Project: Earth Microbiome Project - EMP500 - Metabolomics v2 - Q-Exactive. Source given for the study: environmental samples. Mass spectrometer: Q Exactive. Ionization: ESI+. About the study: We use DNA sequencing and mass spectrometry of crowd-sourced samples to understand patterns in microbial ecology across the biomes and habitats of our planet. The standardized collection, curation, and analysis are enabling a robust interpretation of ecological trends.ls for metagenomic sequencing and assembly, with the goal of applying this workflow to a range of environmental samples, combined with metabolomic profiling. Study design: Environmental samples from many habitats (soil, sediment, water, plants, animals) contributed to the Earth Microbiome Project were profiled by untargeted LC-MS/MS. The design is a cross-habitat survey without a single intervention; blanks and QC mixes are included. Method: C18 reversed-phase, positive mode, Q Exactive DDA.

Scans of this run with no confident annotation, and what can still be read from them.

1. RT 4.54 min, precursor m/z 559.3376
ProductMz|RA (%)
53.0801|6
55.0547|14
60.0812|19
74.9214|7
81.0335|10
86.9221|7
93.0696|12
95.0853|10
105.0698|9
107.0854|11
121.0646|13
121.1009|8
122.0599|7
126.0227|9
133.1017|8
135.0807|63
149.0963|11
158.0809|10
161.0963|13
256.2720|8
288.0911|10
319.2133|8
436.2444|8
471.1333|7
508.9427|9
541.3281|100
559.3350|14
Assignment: Ion formula probably C31H47N2O7+. A better scan would help confirm this.

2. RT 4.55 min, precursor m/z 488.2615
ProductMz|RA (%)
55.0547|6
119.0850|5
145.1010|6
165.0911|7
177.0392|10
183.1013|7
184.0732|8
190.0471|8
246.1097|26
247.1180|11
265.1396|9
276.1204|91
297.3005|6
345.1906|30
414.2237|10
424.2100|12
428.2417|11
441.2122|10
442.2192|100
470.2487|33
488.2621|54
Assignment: Ion formula probably C25H39NNaO7+.

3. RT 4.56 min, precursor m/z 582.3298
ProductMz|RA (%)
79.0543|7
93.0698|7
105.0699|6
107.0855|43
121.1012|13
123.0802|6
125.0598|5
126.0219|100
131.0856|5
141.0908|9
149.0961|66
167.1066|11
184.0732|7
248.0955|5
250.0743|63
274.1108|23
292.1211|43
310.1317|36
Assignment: Tentative formulas, best first: C27H52NO10S+ (100% of fragment height). Assuming C27H52NO10S+: peaks explained: 149.0961 C10H13O+, 126.0219 C2H8NO3S+.

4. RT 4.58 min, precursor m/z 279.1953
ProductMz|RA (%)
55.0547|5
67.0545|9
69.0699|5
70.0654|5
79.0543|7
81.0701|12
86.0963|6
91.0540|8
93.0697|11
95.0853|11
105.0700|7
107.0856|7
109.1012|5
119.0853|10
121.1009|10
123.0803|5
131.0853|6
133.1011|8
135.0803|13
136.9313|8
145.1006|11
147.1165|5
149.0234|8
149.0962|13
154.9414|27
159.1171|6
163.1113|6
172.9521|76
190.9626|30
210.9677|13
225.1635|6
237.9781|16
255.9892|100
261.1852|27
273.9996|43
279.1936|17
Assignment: Assigned ions: 261.1852 C17H25O2+, 149.0962 C10H13O+, 135.0803 C9H11O+. Composition C17H27O3+; not identified further. Much of the strong signal is not assigned to this ion.

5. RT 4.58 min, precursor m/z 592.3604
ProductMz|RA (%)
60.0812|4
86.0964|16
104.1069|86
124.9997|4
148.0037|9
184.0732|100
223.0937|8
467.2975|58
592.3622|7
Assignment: Assigned ions: 184.0732 C5H15NO4P+, 124.9997 C2H6O4P+, 104.1069 C5H14NO+, 86.0964 C5H12N+, 60.0812 C3H10N+. Ion formula probably C29H55NO9P+.

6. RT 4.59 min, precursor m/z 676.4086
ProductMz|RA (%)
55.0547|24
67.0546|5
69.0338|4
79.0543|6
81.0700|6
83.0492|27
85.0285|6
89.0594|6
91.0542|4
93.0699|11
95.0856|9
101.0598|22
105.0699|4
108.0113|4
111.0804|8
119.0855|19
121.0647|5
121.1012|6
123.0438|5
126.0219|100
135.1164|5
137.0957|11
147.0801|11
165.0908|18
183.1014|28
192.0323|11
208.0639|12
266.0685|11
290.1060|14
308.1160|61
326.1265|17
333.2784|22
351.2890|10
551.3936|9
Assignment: Small ions: 137.0957 C9H13O+, 119.0855 C9H11+, 101.0598 C5H9O2+, 83.0492 C5H7O+, 55.0547 C4H7+.

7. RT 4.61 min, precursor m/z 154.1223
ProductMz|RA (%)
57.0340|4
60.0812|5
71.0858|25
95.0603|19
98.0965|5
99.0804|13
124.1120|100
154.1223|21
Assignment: Fragment formulas: 124.1120 C8H14N+, 71.0858 C5H11+. Ion formula probably C9H16NO+.

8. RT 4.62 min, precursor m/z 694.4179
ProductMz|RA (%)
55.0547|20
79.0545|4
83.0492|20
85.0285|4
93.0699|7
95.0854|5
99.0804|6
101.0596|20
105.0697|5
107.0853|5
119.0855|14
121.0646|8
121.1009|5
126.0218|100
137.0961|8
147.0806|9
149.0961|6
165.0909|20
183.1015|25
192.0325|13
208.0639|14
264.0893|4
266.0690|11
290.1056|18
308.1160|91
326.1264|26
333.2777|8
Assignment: Small ions: 137.0961 C9H13O+, 119.0855 C9H11+, 101.0596 C5H9O2+, 83.0492 C5H7O+, 55.0547 C4H7+.

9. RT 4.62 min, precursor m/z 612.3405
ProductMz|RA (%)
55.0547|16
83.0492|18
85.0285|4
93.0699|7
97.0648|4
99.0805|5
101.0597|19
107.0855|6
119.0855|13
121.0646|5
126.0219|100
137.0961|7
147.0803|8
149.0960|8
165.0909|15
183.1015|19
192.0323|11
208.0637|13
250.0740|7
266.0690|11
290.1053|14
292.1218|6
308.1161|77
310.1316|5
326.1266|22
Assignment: Small ions: 149.0960 C10H13O+, 119.0855 C9H11+, 101.0597 C5H9O2+, 83.0492 C5H7O+, 55.0547 C4H7+.

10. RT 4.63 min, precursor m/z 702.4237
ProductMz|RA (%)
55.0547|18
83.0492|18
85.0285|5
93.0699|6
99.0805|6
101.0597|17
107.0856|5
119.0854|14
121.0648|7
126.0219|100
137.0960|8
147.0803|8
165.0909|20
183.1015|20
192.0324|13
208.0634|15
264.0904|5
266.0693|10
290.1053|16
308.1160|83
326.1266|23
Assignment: Small ions: 137.0960 C9H13O+, 119.0854 C9H11+, 101.0597 C5H9O2+, 83.0492 C5H7O+, 55.0547 C4H7+.

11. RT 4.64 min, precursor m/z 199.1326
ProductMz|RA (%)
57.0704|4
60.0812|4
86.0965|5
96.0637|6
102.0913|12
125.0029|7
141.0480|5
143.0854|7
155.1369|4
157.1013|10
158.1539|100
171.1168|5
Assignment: Composition C11H19O3+; not identified further. A better scan would help confirm this. Much of the strong signal is not assigned to this ion.

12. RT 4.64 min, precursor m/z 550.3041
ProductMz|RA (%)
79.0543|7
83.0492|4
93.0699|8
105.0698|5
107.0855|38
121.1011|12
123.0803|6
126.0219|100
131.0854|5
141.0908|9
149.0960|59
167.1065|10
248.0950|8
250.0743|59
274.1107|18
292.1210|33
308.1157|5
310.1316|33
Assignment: Fragment formulas: 149.0960 C10H13O+, 126.0219 C2H8NO3S+. Ion formula probably C26H48NO9S+.

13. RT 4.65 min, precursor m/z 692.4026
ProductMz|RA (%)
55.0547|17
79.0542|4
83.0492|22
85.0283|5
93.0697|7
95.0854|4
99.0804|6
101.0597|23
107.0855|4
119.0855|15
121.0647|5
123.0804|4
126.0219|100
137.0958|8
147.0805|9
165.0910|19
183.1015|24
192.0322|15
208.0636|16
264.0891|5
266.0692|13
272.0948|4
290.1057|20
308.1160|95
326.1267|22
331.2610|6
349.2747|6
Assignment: Small ions: 137.0958 C9H13O+, 119.0855 C9H11+, 101.0597 C5H9O2+, 83.0492 C5H7O+, 55.0547 C4H7+.

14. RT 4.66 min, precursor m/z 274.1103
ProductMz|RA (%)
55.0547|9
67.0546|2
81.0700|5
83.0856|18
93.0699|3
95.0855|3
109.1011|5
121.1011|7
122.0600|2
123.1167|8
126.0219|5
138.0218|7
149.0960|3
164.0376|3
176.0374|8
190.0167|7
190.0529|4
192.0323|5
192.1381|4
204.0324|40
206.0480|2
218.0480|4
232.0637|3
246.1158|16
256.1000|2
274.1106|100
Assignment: Tentative formulas, best first: C12H20NO4S+ (100% of fragment height). Top candidate: [M+H]+ of C12H19NO4S. Assuming C12H20NO4S+: peaks explained: 246.1158 C11H20NO3S+, 204.0324 C7H10NO4S+, 83.0856 C6H11+. Mass differences fit CO to 246.1158, C4H8 to 218.0480.

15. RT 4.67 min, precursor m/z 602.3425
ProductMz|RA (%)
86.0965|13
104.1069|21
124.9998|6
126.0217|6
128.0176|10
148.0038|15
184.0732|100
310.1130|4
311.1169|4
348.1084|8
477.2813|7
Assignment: Main product ions: 184.0732 C5H15NO4P+, 104.1069 C5H14NO+, 86.0965 C5H12N+. Tentatively the lipid PC 22:4;O (C30H52NO9P, [M+H]+).

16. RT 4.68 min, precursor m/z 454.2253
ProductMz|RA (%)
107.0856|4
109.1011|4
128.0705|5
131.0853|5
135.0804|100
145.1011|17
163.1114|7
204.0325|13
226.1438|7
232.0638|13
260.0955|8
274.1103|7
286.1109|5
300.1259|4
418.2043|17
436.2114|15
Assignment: Main product ions: 145.1011 C11H13+, 135.0804 C9H11O+. Ion formula probably C23H36NO6S+.
